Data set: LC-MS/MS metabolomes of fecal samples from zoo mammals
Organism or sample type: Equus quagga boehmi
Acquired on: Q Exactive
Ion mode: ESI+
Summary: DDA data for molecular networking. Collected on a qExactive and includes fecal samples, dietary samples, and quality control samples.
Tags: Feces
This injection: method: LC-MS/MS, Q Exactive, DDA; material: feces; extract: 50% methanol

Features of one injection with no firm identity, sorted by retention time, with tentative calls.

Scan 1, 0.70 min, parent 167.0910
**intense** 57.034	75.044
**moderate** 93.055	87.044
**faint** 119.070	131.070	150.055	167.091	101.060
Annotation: [M+H]+ of C6H14O5, probably Diglycerol, OCC(O)COCC(O)CO. Class: Glycerolipids.
Peak formulas, by exact mass: 57.034 C3H5O+; 75.044 C3H7O2+; 87.044 C4H7O2+; 93.055 C3H9O3+; 101.060 C5H9O2+; 119.070 C5H11O3+; 131.070 C6H11O3+; 167.091 C6H15O5+ (precursor)
Ranked candidates for C6H14O5 [M+H]+: 0.74 Diglycerol, OCC(O)COCC(O)CO; 0.26 something else

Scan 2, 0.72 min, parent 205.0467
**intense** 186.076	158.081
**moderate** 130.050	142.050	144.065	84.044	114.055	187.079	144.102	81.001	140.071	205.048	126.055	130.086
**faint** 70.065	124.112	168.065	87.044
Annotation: Composition C6H14KO5+; not identified further. Another ion of the same compound would help confirm this. Some main peaks are unassigned, so the spectrum may be mixed.

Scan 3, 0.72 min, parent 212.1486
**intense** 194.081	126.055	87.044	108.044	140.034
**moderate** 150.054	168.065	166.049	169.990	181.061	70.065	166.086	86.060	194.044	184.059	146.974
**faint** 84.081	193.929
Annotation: Tentative composition C8H22NO5+. Another ion of the same compound would help confirm this.

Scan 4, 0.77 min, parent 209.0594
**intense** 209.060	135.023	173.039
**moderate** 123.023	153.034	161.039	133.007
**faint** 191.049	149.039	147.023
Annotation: Probably not a sample metabolite as such: calcium adduct ion, CaC8H13N2O2+. This scan alone may not settle the call.

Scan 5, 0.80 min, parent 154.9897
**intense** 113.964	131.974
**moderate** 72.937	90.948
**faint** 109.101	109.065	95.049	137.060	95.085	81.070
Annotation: Likely inorganic or metal-containing ion.

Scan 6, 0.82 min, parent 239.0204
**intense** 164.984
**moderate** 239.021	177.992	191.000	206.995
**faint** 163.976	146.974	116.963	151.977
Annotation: Probably not a sample metabolite as such: iron adduct ion, FeC6H15O6+.

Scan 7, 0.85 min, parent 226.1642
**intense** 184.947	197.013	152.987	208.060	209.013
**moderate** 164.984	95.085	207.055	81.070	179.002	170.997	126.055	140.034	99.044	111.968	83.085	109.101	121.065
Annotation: Small ions: 109.101 C8H13+, 95.085 C7H11+, 83.085 C6H11+, 81.070 C6H9+. Formula: undetermined. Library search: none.

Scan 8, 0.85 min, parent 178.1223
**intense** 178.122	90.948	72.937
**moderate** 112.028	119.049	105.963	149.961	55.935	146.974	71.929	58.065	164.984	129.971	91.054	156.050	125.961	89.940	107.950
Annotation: Tentative composition C11H16NO+. Some main peaks are unassigned, so the spectrum may be mixed.
